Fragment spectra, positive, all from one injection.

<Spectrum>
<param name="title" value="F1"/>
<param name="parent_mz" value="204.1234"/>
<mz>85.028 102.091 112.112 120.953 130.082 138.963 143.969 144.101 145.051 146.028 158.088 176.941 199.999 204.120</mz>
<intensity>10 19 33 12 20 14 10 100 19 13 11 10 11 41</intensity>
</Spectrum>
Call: Tentative composition C9H18NO4+. (p = 0.71). It comes off at 0.3 min.
Peaks:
  85.028 C4H5O2+
  102.091 C5H12NO+
  112.112 C7H14N+
  144.101 C7H14NO2+
  204.120 precursor

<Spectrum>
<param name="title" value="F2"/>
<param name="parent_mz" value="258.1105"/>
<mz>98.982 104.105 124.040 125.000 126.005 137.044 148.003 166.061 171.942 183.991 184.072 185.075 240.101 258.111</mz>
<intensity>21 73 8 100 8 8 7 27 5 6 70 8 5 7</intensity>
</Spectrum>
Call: Composition C8H21NO6P+; not identified further. This scan alone may not settle the call. (p = 0.95). It comes off at 0.3 min.
Peaks:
  125.000 C2H6O4P+
  166.061 C5H13NO3P+
  184.072 C5H15NO4P+
  258.111 precursor

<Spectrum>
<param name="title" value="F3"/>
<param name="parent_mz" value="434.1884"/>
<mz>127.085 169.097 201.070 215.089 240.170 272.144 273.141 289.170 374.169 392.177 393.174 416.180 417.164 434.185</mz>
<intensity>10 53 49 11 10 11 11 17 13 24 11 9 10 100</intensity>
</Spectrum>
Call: Ion C17H32N5O4S2+, likely [M+H]+ of C17H31N5O4S2; structure open. This scan alone may not settle the call. (p = 0.79). It comes off at 0.4 min.
Peaks:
  127.085 C6H11N2O+
  169.097 C8H13N2O2+
  240.170 C12H22N3O2+
  273.141 C16H21N2S+
  392.177 C15H30N5O3S2+
  434.185 precursor

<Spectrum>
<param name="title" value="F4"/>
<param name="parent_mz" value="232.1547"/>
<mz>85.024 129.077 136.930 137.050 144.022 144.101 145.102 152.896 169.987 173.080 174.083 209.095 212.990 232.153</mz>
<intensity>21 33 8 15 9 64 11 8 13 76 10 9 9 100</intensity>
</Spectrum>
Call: Composition C11H22NO4+; not identified further. This scan alone may not settle the call. (p = 0.95). It comes off at 0.7 min.
Peaks:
  144.101 C7H14NO2+
  173.080 C8H13O4+
  232.153 precursor

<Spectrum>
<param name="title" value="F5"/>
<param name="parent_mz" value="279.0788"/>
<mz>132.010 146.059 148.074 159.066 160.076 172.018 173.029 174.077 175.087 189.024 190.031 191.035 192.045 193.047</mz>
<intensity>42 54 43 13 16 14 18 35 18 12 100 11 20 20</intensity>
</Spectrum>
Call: Ion C13H15N2O3S+, likely [M+H]+ of C13H14N2O3S; structure open. (p = 0.78). It comes off at 1.2 min.
Peaks:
  132.010 C4H6NO2S+
  146.059 C9H8NO+
  148.074 C9H10NO+
  172.018 C7H8O3S+•
  173.029 C10H7NS+•
  174.077 C10H10N2O+•
  189.024 C10H7NOS+•
  190.031 C10H8NOS+
Candidates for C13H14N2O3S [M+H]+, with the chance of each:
  0.46 O=C(O)C1CSC(Cc2c[nH]c3ccc(O)cc23)N1
  0.54 other

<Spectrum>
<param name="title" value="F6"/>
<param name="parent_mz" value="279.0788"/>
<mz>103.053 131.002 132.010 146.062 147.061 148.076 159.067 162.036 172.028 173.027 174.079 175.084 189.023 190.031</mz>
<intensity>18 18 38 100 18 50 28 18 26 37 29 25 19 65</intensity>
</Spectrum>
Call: Ion C13H15N2O3S+, likely [M+H]+ of C13H14N2O3S; structure open. It comes off at 1.2 min.

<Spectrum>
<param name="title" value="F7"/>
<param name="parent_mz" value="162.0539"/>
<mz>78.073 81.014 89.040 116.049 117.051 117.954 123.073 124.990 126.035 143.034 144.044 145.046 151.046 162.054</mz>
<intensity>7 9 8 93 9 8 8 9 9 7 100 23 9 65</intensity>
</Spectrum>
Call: Ion C9H8NO2+, likely [M+H]+ of C9H7NO2; structure open. Class: Quinolines and derivatives. This scan alone may not settle the call. (p = 0.92). It comes off at 2.8 min.
Peaks:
  116.049 C8H6N+
  144.044 C9H6NO+
  162.054 precursor
Candidates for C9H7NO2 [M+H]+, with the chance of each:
  0.12 2,8-Quinolinediol, O=c1ccc2cccc(O)c2[nH]1
  0.04 quinoline-2,6-diol, Oc1ccc2nc(O)ccc2c1
  0.04 Quinoline-4,8-diol, Oc1ccnc2c(O)cccc12
  0.80 other

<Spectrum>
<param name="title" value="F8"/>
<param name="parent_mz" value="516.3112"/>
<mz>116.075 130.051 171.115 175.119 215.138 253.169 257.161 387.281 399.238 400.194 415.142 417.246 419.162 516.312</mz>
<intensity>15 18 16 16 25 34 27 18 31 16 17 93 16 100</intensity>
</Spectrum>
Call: Ion C22H42N7O7+, likely [M+H]+ of C22H41N7O7; structure open. This scan alone may not settle the call. (p = 0.77). It comes off at 3.5 min.
Peaks:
  171.115 C13H15+
  175.119 C6H15N4O2+
  215.138 C10H19N2O3+
  253.169 C17H21N2+
  516.312 precursor

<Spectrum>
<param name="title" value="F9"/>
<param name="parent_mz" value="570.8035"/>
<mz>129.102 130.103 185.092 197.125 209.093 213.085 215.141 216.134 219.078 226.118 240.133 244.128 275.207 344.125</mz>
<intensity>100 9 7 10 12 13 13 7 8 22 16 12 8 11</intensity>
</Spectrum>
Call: Formula: undetermined. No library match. It comes off at 3.6 min.

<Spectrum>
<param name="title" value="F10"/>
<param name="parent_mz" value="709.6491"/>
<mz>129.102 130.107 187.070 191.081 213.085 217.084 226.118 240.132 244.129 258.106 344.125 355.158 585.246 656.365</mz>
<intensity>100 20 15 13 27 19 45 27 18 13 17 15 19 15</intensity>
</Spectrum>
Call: Fragments with one fitting formula: 129.102 C6H13N2O+. Formula: undetermined. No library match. It comes off at 3.7 min.

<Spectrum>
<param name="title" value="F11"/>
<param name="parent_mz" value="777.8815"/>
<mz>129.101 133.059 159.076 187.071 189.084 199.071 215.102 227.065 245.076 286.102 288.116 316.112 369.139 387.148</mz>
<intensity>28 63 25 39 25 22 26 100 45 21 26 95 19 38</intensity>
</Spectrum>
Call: Formula: undetermined. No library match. It comes off at 3.8 min.

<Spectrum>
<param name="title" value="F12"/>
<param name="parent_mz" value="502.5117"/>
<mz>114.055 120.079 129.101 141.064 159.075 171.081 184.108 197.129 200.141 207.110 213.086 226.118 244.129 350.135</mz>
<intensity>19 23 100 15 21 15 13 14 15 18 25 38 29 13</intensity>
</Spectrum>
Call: Fragments with one fitting formula: 159.075 C6H11N2O3+, 120.079 C8H10N+, 114.055 C5H8NO2+. Often a marker: 120.079 (phenylalanine immonium); isomers are possible. Formula: undetermined. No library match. It comes off at 4.0 min.

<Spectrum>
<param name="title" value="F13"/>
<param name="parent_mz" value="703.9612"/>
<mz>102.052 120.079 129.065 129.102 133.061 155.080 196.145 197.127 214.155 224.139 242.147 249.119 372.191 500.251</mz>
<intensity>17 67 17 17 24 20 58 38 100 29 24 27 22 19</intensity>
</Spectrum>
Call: Fragments with one fitting formula: 129.102 C6H13N2O+, 129.065 C5H9N2O2+, 120.079 C8H10N+. Often a marker: 120.079 (phenylalanine immonium); isomers are possible. Formula: undetermined. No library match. It comes off at 4.3 min.

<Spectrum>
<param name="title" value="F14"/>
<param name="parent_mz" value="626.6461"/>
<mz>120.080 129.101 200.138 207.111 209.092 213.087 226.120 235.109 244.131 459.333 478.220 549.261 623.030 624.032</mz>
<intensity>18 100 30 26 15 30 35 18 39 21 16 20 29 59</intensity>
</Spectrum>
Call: Fragments with one fitting formula: 120.080 C8H10N+. Often a marker: 120.080 (phenylalanine immonium); isomers are possible. Formula: undetermined. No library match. It comes off at 4.4 min.

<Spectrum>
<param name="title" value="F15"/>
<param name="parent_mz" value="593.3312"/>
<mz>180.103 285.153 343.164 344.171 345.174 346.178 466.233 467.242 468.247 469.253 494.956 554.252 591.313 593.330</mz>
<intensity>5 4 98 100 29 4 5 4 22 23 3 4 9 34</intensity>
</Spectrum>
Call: Ion C33H45N4O6+, likely [M+H]+ of C33H44N4O6; structure open. (p = 0.85). It comes off at 5.2 min.
Peaks:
  343.164 C19H23N2O4+
  344.171 C19H24N2O4+•
  467.242 C28H35O6+
  468.247 C26H34N3O5+
  469.253 C26H35N3O5+•
  593.330 precursor
Candidates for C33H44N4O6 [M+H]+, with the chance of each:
  0.12 CCC1=C(C)C(=O)NC1CC1=NC(=Cc2[nH]c(CC3NC(=O)C(CC)C3C)c(C)c2CCC(=O)O)C(CCC(=O)O)=C1C (in silico)
  0.04 CCC=C(C)C(Cc1[nH]c(C=C2N=C(CC3NC(=O)C(C)=C3CC)C(C)=C2CCC(=O)O)c(CCC(=O)O)c1C)NC=O
  0.84 other

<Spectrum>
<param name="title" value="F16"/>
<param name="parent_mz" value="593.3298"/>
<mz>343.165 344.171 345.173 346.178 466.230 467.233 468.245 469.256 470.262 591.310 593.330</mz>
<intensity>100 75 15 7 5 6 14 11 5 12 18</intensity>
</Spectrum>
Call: Ion C33H45N4O6+, likely [M+H]+ of C33H44N4O6; structure open. Class: Tetrapyrroles and derivatives. (p = 0.86). It comes off at 5.2 min.
Peaks:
  343.165 C19H23N2O4+
  344.171 C19H24N2O4+•
  466.230 C26H32N3O5+
  467.233 C30H31N2O3+
  468.245 C26H34N3O5+
  469.256 C28H37O6+
  593.330 precursor
Candidates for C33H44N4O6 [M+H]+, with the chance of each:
  0.12 CCC1=C(C)C(=O)NC1CC1=NC(=Cc2[nH]c(CC3NC(=O)C(CC)C3C)c(C)c2CCC(=O)O)C(CCC(=O)O)=C1C (in silico)
  0.04 CCC=C(C)C(Cc1[nH]c(C=C2N=C(CC3NC(=O)C(C)=C3CC)C(C)=C2CCC(=O)O)c(CCC(=O)O)c1C)NC=O
  0.84 other

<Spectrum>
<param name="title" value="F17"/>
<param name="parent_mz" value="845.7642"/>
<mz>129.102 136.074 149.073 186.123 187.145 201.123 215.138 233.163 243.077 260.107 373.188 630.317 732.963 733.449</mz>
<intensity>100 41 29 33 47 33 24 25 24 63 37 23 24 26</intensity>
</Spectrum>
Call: Formula: undetermined. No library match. It comes off at 5.3 min.

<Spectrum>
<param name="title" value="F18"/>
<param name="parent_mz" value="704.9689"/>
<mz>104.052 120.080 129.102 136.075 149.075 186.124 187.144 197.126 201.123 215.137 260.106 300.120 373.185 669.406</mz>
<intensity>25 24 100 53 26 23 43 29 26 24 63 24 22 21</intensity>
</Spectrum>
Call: Fragments with one fitting formula: 120.080 C8H10N+. Often a marker: 120.080 (phenylalanine immonium); isomers are possible. Formula: undetermined. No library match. It comes off at 5.4 min.

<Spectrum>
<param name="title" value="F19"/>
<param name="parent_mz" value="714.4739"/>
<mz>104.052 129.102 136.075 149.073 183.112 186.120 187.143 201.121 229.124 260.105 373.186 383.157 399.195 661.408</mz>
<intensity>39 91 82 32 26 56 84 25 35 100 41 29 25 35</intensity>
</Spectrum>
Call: Fragments with one fitting formula: 129.102 C6H13N2O+. Formula: undetermined. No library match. It comes off at 5.4 min.

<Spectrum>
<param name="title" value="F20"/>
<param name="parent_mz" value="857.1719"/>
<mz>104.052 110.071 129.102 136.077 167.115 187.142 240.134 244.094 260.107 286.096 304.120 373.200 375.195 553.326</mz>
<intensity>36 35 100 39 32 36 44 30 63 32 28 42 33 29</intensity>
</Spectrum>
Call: Fragments with one fitting formula: 129.102 C6H13N2O+. Formula: undetermined. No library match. It comes off at 5.5 min.

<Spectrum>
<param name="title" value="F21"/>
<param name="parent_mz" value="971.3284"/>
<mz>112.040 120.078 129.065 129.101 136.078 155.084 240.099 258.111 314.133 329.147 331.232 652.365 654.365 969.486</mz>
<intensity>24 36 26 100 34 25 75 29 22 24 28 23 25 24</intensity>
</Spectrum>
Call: Fragments with one fitting formula: 155.084 C12H11+, 112.040 C5H6NO2+. Formula: undetermined. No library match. It comes off at 5.7 min.

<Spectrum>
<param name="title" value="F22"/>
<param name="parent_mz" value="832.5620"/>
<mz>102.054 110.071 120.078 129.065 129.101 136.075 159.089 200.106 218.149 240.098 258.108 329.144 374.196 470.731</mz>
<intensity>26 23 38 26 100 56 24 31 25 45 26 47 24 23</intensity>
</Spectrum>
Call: Fragments with one fitting formula: 129.065 C5H9N2O2+, 102.054 C4H8NO2+. Formula: undetermined. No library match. It comes off at 5.7 min.

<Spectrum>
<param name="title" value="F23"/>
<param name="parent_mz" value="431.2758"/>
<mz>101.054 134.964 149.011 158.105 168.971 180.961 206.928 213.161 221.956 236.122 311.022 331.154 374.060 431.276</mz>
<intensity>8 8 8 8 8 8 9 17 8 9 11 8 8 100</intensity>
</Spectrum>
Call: Tentative composition C24H40NaO5+. This scan alone may not settle the call. It comes off at 6.2 min.

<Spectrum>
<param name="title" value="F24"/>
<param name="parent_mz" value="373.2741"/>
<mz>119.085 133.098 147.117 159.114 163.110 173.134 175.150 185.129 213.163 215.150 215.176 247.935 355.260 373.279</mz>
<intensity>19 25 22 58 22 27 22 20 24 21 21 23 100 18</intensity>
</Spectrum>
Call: Composition C24H37O3+; not identified further. Much of the strong signal is not assigned to this ion. It comes off at 6.5 min.

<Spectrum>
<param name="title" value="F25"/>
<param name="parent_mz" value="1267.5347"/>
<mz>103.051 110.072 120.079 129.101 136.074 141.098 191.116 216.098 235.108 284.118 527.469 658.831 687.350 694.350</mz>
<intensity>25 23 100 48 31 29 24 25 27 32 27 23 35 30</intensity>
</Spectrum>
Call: Fragments with one fitting formula: 120.079 C8H10N+. Often a marker: 120.079 (phenylalanine immonium); isomers are possible. Formula: undetermined. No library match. It comes off at 6.5 min.

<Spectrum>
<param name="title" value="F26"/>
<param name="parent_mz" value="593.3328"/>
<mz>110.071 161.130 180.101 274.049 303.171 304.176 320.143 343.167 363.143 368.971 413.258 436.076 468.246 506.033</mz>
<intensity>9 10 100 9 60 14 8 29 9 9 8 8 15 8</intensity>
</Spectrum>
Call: Ion C33H45N4O6+, likely [M+H]+ of C33H44N4O6; structure open. Class: Tetrapyrroles and derivatives. (p = 0.89). It comes off at 6.9 min.
Peaks:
  110.071 C5H8N3+
  180.101 C10H14NO2+
  303.171 C20H21N3+•
  320.143 C24H18N+
  343.167 C24H23O2+
  363.143 C20H19N4O3+
  413.258 C28H33N2O+
  468.246 C26H34N3O5+
Candidates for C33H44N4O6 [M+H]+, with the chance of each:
  0.47 Urobilinogen, CCC1=C(C)C(Cc2[nH]c(Cc3[nH]c(CC4NC(=O)C(C)=C4CC)c(C)c3CCC(=O)O)c(CCC(=O)O)c2C)NC1=O
  0.53 other

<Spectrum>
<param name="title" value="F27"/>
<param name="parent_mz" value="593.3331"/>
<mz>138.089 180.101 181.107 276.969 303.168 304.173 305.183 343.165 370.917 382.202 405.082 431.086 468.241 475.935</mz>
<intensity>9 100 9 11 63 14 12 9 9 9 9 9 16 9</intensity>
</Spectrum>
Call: Ion C33H45N4O6+, likely [M+H]+ of C33H44N4O6; structure open. Class: Tetrapyrroles and derivatives. (p = 0.89). It comes off at 7.0 min.
Peaks:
  180.101 C10H14NO2+
  303.168 C17H23N2O3+
  305.183 C17H25N2O3+
  343.165 C19H23N2O4+
  468.241 C30H32N2O3+•
Candidates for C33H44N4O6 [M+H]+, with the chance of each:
  0.47 Urobilinogen, CCC1=C(C)C(Cc2[nH]c(Cc3[nH]c(CC4NC(=O)C(C)=C4CC)c(C)c3CCC(=O)O)c(CCC(=O)O)c2C)NC1=O
  0.53 other

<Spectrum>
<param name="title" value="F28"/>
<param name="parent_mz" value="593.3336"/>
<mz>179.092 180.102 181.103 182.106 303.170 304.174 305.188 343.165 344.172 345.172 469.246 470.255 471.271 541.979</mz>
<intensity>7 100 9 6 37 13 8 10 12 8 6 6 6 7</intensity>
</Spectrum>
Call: Ion C33H45N4O6+, likely [M+H]+ of C33H44N4O6; structure open. (p = 0.89). It comes off at 7.0 min.
Peaks:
  179.092 C8H11N4O+
  180.102 C10H14NO2+
  303.170 C17H23N2O3+
  305.188 C22H25O+
  343.165 C19H23N2O4+
  469.246 C30H33N2O3+
Candidates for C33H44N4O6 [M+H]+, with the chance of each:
  0.47 Urobilinogen, CCC1=C(C)C(Cc2[nH]c(Cc3[nH]c(CC4NC(=O)C(C)=C4CC)c(C)c3CCC(=O)O)c(CCC(=O)O)c2C)NC1=O
  0.53 other

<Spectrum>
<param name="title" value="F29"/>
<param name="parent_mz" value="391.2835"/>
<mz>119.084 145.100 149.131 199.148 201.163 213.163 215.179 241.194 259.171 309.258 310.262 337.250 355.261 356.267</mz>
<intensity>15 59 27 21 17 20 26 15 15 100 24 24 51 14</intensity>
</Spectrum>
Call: Tentatively 12-Ketolithocholic acid, CC(CCC(=O)O)C1CCC2C3CCC4CC(O)CCC4(C)C3CC(=O)C12C (C24H38O4, [M+H]+). Class: Steroids and steroid derivatives. (p = 0.55). It comes off at 7.4 min.
Peaks:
  119.084 C9H11+
  145.100 C11H13+
  199.148 C15H19+
  201.163 C15H21+
  213.163 C16H21+
  215.179 C16H23+
  241.194 C18H25+
  337.250 C24H33O+
  355.261 C24H35O2+
Candidates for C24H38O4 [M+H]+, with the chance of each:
  0.55 12-Ketolithocholic acid, CC(CCC(=O)O)C1CCC2C3CCC4CC(O)CCC4(C)C3CC(=O)C12C
  0.05 CC(CC(O)C(=O)O)C1CCC2C3CCC4CCCCC4(C)C3CC(=O)C12C
  0.04 7beta-Hydroxy-12-oxo-5beta-cholan-24-oic Acid, CC(CCC(=O)O)C1CCC2C3C(O)CC4CCCCC4(C)C3CC(=O)C12C
  0.36 other

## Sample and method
Sample origin: Mus musculus
Mass spectrometer: maXis
Preparation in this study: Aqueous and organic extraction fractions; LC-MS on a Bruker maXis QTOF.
Extract: aqueous
Title: Mouse dataset
Keywords: Mouse
